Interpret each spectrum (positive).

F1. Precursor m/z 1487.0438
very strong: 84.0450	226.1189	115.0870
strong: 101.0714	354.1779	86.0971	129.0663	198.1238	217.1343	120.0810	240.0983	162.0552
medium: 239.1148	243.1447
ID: By mass alone: 129.0663 C5H9N2O2+, 120.0810 C8H10N+, 115.0870 C5H11N2O+, 101.0714 C4H9N2O+, 86.0971 C5H12N+, 84.0450 C4H6NO+. Possible markers: 120.0810 (phenylalanine immonium), 86.0971 (leucine or isoleucine immonium), 84.0450 (glutamate or glutamine fragment). tR 4.9 min.

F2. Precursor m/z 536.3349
very strong: 184.0735 [C5H15NO4P+]	104.1074 [C5H14NO+]
strong: 518.3242 [C26H49NO7P+ (loss of H2O)]	86.0970 [C5H12N+]
medium: 125.0000 [C2H6O4P+]	500.3152 [C26H47NO6P+ (loss of 2 H2O)]
ID: Tentatively the lipid LPC 18:2;O (C26H50NO8P, [M+H]+). Confidence 0.95. tR 5.1 min.

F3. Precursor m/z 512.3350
very strong: 184.0735 [C5H15NO4P+]	104.1075 [C5H14NO+]
strong: 512.3350 [C24H51NO8P+ precursor]	86.0971 [C5H12N+]
medium: 494.3245 [C24H49NO7P+ (loss of H2O)]	125.0001 [C2H6O4P+]
weak: 311.2587
ID: Tentatively the lipid LPC 16:0;O (C24H50NO8P, [M+H]+). Confidence 0.99. tR 5.2 min.

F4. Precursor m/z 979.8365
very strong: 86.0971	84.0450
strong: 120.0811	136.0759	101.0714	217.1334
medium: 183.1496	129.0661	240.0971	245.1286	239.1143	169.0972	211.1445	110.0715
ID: By mass alone: 136.0759 C8H10NO+, 129.0661 C5H9N2O2+, 120.0811 C8H10N+, 110.0715 C5H8N3+, 101.0714 C4H9N2O+, 86.0971 C5H12N+, 84.0450 C4H6NO+. Possible markers: 136.0759 (tyrosine immonium), 120.0811 (phenylalanine immonium), 86.0971 (leucine or isoleucine immonium). tR 5.3 min.

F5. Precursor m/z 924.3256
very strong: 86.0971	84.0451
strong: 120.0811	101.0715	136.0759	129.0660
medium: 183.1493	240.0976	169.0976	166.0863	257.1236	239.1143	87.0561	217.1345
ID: By mass alone: 169.0976 C8H13N2O2+, 136.0759 C8H10NO+, 129.0660 C5H9N2O2+, 120.0811 C8H10N+, 101.0715 C4H9N2O+, 87.0561 C3H7N2O+, 86.0971 C5H12N+, 84.0451 C4H6NO+. Possible markers: 136.0759 (tyrosine immonium), 120.0811 (phenylalanine immonium), 86.0971 (leucine or isoleucine immonium). tR 5.3 min.

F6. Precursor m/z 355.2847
very strong: 245.2265 [C18H29+]	263.2372 [C18H31O+ (loss of C3H8O3)]	81.0705 [C6H9+]	95.0861 [C7H11+]	109.1016 [C8H13+]	337.2739 [C21H37O3+ (loss of H2O)]
strong: 121.1016	123.1170 [C9H15+]	133.1013 [C10H13+]	83.0862 [C6H11+]	163.1481 [C12H19+]	161.1324 [C12H17+]	135.1171 [C10H15+]	147.1170 [C11H15+]
ID: Likely formula C21H38O4 ([M+H]+, ion C21H39O4+). Confidence 0.95. tR 5.8 min.

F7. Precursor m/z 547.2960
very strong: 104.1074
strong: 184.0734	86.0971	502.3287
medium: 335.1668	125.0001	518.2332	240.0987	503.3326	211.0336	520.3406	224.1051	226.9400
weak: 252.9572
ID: By mass alone: 104.1074 C5H14NO+, 86.0971 C5H12N+. Possible markers: 104.1074 (choline). tR 5.9 min.

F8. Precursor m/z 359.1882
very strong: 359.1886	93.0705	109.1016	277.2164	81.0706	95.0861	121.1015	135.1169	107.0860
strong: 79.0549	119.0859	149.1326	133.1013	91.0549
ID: By mass alone: 149.1326 C11H17+, 135.1169 C10H15+, 133.1013 C10H13+, 119.0859 C9H11+, 109.1016 C8H13+, 107.0860 C8H11+, 95.0861 C7H11+, 93.0705 C7H9+, 91.0549 C7H7+, 81.0706 C6H9+, 79.0549 C6H7+. Possible markers: 91.0549 (benzyl or tropylium). Ranked ion formulas (unconfirmed): C18H31O5S+ (97% of fragment height). tR 5.9 min.

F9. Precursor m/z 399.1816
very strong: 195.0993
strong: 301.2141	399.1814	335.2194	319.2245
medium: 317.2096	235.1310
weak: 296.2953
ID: Ranked ion formulas (unconfirmed): C18H32NaO6S+ (79% of fragment height). tR 5.9 min.

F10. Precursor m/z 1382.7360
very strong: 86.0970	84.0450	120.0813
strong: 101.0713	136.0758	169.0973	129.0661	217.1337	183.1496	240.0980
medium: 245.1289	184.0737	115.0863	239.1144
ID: By mass alone: 136.0758 C8H10NO+, 129.0661 C5H9N2O2+, 120.0813 C8H10N+, 101.0713 C4H9N2O+, 86.0970 C5H12N+, 84.0450 C4H6NO+. Possible markers: 136.0758 (tyrosine immonium), 120.0813 (phenylalanine immonium), 84.0450 (glutamate or glutamine fragment). tR 5.9 min.

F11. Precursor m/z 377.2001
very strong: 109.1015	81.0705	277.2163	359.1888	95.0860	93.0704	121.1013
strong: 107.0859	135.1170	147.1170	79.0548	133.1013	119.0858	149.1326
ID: By mass alone: 149.1326 C11H17+, 147.1170 C11H15+, 135.1170 C10H15+, 133.1013 C10H13+, 119.0858 C9H11+, 109.1015 C8H13+, 107.0859 C8H11+, 95.0860 C7H11+, 93.0704 C7H9+, 81.0705 C6H9+, 79.0548 C6H7+. Ranked ion formulas (unconfirmed): C20H30N2O3P+ (100% of fragment height); C21H30ClN2O2+ (100% of fragment height); C19H29N4O2S+ (93% of fragment height). tR 5.9 min.

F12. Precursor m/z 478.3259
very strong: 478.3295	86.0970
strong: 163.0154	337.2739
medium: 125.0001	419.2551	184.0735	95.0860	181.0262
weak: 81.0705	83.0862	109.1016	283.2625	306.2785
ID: By mass alone: 95.0860 C7H11+, 86.0970 C5H12N+, 81.0705 C6H9+. tR 6.0 min.

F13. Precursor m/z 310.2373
very strong: 292.2272 [C18H30NO2+ (loss of H2O)]	150.1279 [C10H16N+]
strong: 222.1488 [C13H20NO2+ (loss of C5H12O)]	204.1383	240.0996	81.0706 [C6H9+]	176.1435 [C12H18N+]	95.0861 [C7H11+]	93.0704 [C7H9+]	83.0862 [C6H11+]	310.2375 [C18H32NO3+ precursor]	117.0701 [C9H9+]	159.1171 [C12H15+]
medium: 104.1074 [C5H14NO+]
ID: Likely formula C18H31NO3 ([M+H]+, ion C18H32NO3+). Confidence 0.83. tR 6.1 min.
Possible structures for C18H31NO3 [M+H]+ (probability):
8-(3-hydroxyimino-2-pentylcyclopenten-1-yl)octanoic acid, CCCCCC1=C(CCCCCCCC(=O)O)CCC1=NO, p=0.31
something else, p=0.69

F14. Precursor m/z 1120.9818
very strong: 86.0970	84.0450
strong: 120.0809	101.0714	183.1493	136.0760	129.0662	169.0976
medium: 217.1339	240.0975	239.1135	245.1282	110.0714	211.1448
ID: By mass alone: 169.0976 C8H13N2O2+, 136.0760 C8H10NO+, 129.0662 C5H9N2O2+, 120.0809 C8H10N+, 110.0714 C5H8N3+, 101.0714 C4H9N2O+, 86.0970 C5H12N+, 84.0450 C4H6NO+. Possible markers: 136.0760 (tyrosine immonium), 120.0809 (phenylalanine immonium), 86.0970 (leucine or isoleucine immonium). tR 6.2 min.

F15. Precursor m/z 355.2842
very strong: 95.0861 [C7H11+]	81.0705 [C6H9+]	245.2265 [C18H29+]	263.2370 [C18H31O+ (loss of C3H8O3)]	109.1016 [C8H13+]	337.2738 [C21H37O3+ (loss of H2O)]
strong: 121.1015	123.1171 [C9H15+]	161.1326 [C12H17+]	133.1013 [C10H13+]	93.0704 [C7H9+]	163.1483 [C12H19+]	83.0862 [C6H11+]	107.0860 [C8H11+]
ID: Likely formula C21H38O4 ([M+H]+, ion C21H39O4+). Confidence 0.95. tR 6.2 min.

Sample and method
Organism or sample type: Mus musculus
MS platform: Q Exactive
Extract: methanol-water (4:1)
Material: feces
Method: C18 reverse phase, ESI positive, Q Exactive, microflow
Study: 09182020 Mouse diet study microflow
Tags: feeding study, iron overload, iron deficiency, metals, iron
